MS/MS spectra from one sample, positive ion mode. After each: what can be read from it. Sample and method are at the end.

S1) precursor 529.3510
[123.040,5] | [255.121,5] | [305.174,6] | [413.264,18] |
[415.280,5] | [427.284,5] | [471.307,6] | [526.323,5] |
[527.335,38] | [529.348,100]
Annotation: Best ion formula, uncertain: C32H49O6+. Eluted at 6.9 min.

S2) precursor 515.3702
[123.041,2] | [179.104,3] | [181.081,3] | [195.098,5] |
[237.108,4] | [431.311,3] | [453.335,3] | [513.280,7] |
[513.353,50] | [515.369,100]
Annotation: Best ion formula, uncertain: C30H52NaO5+. This scan alone may not settle the call. Eluted at 6.9 min.

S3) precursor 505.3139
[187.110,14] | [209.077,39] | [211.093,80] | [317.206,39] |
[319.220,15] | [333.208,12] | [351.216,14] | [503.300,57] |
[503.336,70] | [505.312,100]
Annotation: Best ion formula, uncertain: C27H46NaO7+. This scan alone may not settle the call. Confidence 0.77. Eluted at 7.0 min.
Peak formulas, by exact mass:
187.110 = C13H15O+
209.077 = C9H14NaO4+
211.093 = C9H16NaO4+
317.206 = C18H30NaO3+ (C9H16O4 lost)
351.216 = C20H31O5+ (C7H15NaO2 lost)
505.312 = precursor

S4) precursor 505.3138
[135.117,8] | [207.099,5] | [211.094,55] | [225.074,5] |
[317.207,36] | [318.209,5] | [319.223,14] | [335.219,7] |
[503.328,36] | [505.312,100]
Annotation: Best ion formula, uncertain: C27H46NaO7+. Confidence 0.87. Eluted at 7.1 min.
Peak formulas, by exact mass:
135.117 = C10H15+
207.099 = C12H15O3+
211.094 = C9H16NaO4+
225.074 = C11H13O5+
317.207 = C18H30NaO3+ (C9H16O4 lost)
319.223 = C18H32NaO3+ (C9H14O4 lost)
335.219 = C20H31O4+ (C7H15NaO3 lost)
505.312 = precursor

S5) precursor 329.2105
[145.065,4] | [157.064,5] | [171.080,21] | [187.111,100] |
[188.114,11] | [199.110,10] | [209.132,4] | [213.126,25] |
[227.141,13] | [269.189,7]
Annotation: Tentatively methyl 7-oxodehydroabietate, COC(=O)C1(C)CCCC2(C)c3ccc(C(C)C)cc3C(=O)CC12 (C21H28O3, [M+H]+). Class: Prenol lipids. Confidence 0.54. Eluted at 7.2 min.
Candidates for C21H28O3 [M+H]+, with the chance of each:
54% methyl 7-oxodehydroabietate, COC(=O)C1(C)CCCC2(C)c3ccc(C(C)C)cc3C(=O)CC12
4% Cc1c(C(C)C)ccc2c1C(=O)CC1C(C)(C(=O)O)CCCC21C
42% other
Peak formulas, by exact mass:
157.064 = C11H9O+ (C10H20O2 lost)
171.080 = C12H11O+ (C9H18O2 lost)
187.111 = C13H15O+ (C8H14O2 lost)
199.110 = C14H15O+ (C7H14O2 lost)
213.126 = C15H17O+ (C6H12O2 lost)
227.141 = C16H19O+ (C5H10O2 lost)
269.189 = C19H25O+ (C2H4O2 lost)

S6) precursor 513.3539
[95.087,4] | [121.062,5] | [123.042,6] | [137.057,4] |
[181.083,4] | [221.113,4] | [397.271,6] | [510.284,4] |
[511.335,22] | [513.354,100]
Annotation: Best ion formula, uncertain: C30H50NaO5+. Eluted at 7.2 min.

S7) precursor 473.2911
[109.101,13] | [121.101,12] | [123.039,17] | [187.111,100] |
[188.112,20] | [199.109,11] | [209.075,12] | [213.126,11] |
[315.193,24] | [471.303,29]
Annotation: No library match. No confident formula. Eluted at 7.2 min.

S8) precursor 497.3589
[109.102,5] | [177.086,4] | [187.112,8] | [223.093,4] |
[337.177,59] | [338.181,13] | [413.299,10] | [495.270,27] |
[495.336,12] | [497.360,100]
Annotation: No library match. No confident formula. Eluted at 7.2 min.

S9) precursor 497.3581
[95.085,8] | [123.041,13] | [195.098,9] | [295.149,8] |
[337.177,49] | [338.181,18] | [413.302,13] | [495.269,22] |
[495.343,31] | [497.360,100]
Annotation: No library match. No confident formula. Low-mass fragments fit 95.085 C7H11+. Eluted at 7.2 min.

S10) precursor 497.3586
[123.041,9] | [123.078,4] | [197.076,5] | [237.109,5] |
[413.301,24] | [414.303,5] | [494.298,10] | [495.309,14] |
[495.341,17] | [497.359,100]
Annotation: Best ion formula, uncertain: C30H50NaO4+. Confidence 0.52. Eluted at 7.4 min.
Peak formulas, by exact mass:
123.041 = C5H8NaO2+
123.078 = C6H12NaO+
197.076 = C8H14NaO4+
237.109 = C11H18NaO4+
413.301 = C25H42NaO3+ (C5H8O lost)
497.359 = precursor

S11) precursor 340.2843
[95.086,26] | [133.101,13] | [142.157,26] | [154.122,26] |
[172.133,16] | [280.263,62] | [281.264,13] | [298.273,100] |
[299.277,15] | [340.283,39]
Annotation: Ion C20H38NO3+, likely [M+H]+ of C20H37NO3; structure open. Eluted at 7.4 min.

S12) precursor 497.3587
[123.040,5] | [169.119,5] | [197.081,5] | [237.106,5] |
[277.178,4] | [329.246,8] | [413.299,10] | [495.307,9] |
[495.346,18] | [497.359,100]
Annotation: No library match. No confident formula. Eluted at 7.4 min.

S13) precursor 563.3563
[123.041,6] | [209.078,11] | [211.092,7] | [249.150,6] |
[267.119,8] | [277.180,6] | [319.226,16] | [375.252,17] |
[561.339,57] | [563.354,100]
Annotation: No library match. No confident formula. Eluted at 7.4 min.

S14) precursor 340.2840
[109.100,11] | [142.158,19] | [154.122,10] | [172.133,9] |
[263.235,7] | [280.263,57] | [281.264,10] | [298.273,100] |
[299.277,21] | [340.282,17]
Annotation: Ion C20H38NO3+, likely [M+H]+ of C20H37NO3; structure open. Eluted at 7.4 min.

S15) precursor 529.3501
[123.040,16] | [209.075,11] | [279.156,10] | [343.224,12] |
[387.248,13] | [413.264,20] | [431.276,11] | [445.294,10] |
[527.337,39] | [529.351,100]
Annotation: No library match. No confident formula. Eluted at 7.5 min.

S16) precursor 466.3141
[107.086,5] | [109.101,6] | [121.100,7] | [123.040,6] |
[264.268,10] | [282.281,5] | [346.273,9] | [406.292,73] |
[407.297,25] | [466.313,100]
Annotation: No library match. No confident formula. Mass differences fit C2H4O2 to 406.292. Low-mass fragments fit 109.101 C8H13+. Eluted at 7.7 min.

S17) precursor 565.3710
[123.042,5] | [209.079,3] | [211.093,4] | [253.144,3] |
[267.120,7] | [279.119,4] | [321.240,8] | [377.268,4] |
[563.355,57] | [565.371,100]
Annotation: Best ion formula, uncertain: C30H54NaO8+. This ion alone may not settle the call. Eluted at 7.8 min.

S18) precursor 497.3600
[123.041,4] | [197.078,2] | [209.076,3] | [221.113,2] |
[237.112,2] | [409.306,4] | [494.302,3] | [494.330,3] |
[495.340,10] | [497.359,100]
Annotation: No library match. No confident formula. Eluted at 7.9 min.

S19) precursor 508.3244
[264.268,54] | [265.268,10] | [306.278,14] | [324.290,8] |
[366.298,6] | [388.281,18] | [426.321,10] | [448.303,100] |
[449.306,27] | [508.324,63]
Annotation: Tentatively [(2S,3S,4R)-2-acetamido-3,4-diacetyloxyoctadecyl] acetate, CCCCCCCCCCCCCCC(OC(C)=O)C(OC(C)=O)C(COC(C)=O)NC(C)=O or a related isomer (C26H47NO7, [M+Na]+). Class: Carboxylic acids and derivatives. Confidence 0.50. Eluted at 8.3 min.
Candidates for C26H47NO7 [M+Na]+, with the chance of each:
33% [(2S,3S,4R)-2-acetamido-3,4-diacetyloxyoctadecyl] acetate, CCCCCCCCCCCCCCC(OC(C)=O)C(OC(C)=O)C(COC(C)=O)NC(C)=O
7% CC(=O)NC(COC(C)=O)C(OC(C)=O)C(CCCCCCCCCCCC(C)C)OC(C)=O (in silico)
5% [(2R,3R,6S)-2-acetamido-3,6-diacetyloxyoctadecyl] acetate, CCCCCCCCCCCCC(CCC(OC(C)=O)C(COC(C)=O)NC(C)=O)OC(C)=O
55% other
Peak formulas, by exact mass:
306.278 = C20H36NO+
366.298 = C22H40NO3+ (C4H7NaO4 lost)
388.281 = C22H39NNaO3+ (C4H8O4 lost)
448.303 = C26H42NO5+ (H5NaO2 lost)
508.324 = precursor

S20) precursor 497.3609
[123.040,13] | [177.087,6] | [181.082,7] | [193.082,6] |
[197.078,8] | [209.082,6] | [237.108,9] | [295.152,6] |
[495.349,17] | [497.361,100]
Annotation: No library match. No confident formula. Eluted at 8.4 min.

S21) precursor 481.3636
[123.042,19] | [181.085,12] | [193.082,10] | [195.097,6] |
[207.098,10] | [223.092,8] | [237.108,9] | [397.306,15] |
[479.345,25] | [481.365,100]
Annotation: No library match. No confident formula. Eluted at 8.5 min.

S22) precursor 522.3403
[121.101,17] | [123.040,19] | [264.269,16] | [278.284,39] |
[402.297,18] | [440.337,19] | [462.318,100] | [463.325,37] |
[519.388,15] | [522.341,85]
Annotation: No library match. No confident formula. Mass differences fit C2H4O2 to 462.318. Eluted at 8.6 min.

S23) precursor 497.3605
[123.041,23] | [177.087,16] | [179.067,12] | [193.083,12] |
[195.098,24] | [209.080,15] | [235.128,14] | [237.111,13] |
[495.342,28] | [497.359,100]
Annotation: Best ion formula, uncertain: C30H50NaO4+. This scan alone may not settle the call. Confidence 0.56. Eluted at 8.6 min.
Peak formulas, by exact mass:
123.041 = C5H8NaO2+
177.087 = C9H14NaO2+
179.067 = C8H12NaO3+
193.083 = C9H14NaO3+
195.098 = C9H16NaO3+
209.080 = C11H13O4+
235.128 = C12H20NaO3+
237.111 = C13H17O4+
497.359 = precursor

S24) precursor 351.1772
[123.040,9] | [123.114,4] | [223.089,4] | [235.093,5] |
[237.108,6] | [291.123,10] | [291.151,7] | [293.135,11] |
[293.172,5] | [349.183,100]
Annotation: Best ion formula, uncertain: C17H28NaO6+. The call may need more than this one scan. Some main peaks are unassigned, so the spectrum may be mixed. Eluted at 8.7 min.

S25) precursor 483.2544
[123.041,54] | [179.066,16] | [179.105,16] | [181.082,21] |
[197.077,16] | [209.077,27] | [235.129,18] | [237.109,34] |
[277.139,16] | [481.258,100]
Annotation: Best ion formula, uncertain: C23H40NaO9+. This scan alone may not settle the call. Confidence 0.72. Eluted at 9.8 min.
Peak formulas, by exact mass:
123.041 = C5H8NaO2+
179.066 = C8H12NaO3+
179.105 = C11H15O2+
181.082 = C8H14NaO3+
197.077 = C8H14NaO4+
209.077 = C9H14NaO4+
235.129 = C12H20NaO3+
237.109 = C11H18NaO4+
277.139 = C14H22NaO4+

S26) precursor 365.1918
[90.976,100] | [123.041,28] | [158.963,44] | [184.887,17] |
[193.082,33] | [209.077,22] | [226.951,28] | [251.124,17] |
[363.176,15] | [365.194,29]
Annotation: Best ion formula, uncertain: C18H30NaO6+. The call may need more than this one scan. Eluted at 10.2 min.

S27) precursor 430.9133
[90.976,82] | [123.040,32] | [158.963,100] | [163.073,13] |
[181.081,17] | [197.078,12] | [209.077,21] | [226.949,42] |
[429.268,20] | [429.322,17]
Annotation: Reads as inorganic or metal-containing ion. This scan alone may not settle the call. Confidence 0.78. Eluted at 10.3 min.

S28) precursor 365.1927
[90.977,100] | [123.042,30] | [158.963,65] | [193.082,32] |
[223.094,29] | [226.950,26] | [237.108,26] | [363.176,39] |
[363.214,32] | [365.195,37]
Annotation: Best ion formula, uncertain: C18H30NaO6+. The call may need more than this one scan. Eluted at 10.6 min.

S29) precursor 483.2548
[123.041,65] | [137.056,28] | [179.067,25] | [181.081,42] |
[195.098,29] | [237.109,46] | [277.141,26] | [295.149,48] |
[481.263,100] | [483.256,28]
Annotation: Best ion formula, uncertain: C23H40NaO9+. This scan alone may not settle the call. Confidence 0.72. Eluted at 10.9 min.
Peak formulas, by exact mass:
123.041 = C5H8NaO2+
137.056 = C6H10NaO2+
179.067 = C8H12NaO3+
195.098 = C9H16NaO3+
237.109 = C11H18NaO4+
295.149 = C14H24NaO5+ (C9H16O4 lost)
483.256 = precursor

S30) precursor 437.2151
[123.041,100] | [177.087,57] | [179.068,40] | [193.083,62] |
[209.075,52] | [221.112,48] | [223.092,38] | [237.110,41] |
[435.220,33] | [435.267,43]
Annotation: Best ion formula, uncertain: C23H33O8+. Some main peaks are unassigned, so the spectrum may be mixed. Eluted at 10.9 min.

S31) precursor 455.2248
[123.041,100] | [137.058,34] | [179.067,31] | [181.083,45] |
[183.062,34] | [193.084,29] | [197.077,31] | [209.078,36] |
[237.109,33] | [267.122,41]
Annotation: Ion C21H36NaO9+, likely [M+Na]+ of C21H36O9; structure open. Confidence 0.81. Eluted at 11.6 min.
Peak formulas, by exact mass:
123.041 = C5H8NaO2+
137.058 = C8H9O2+
179.067 = C8H12NaO3+
181.083 = C8H14NaO3+
183.062 = C7H12NaO4+
197.077 = C8H14NaO4+
209.078 = C9H14NaO4+
237.109 = C11H18NaO4+
267.122 = C14H19O5+ (C7H17NaO4 lost)

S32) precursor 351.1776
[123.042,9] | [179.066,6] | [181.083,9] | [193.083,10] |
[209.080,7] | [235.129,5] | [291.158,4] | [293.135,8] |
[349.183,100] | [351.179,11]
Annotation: Best ion formula, uncertain: C17H28NaO6+. The call may need more than this one scan. Some main peaks are unassigned, so the spectrum may be mixed. Eluted at 11.6 min.

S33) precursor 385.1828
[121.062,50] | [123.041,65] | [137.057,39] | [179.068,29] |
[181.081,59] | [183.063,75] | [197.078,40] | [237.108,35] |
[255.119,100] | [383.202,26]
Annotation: Best ion formula, uncertain: C17H30NaO8+. Confidence 0.60. Eluted at 11.7 min.
Peak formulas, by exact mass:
121.062 = C6H10NaO+
123.041 = C5H8NaO2+
137.057 = C6H10NaO2+
237.108 = C11H18NaO4+ (C6H12O4 lost)
255.119 = C11H20NaO5+ (C6H10O3 lost)

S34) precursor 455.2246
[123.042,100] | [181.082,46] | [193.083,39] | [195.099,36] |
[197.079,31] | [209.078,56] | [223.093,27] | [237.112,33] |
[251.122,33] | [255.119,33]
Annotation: Best ion formula, uncertain: C21H36NaO9+. This scan alone may not settle the call. Eluted at 11.8 min.

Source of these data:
Organism or sample type: Mus musculus
Instrument: maXis
Preparation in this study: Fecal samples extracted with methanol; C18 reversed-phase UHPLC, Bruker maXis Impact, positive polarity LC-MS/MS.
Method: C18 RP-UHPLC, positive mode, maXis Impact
Material: feces
Extract: methanol
Dataset: SEED Mouse Fecal
Keywords: mouse, fecal, SEED
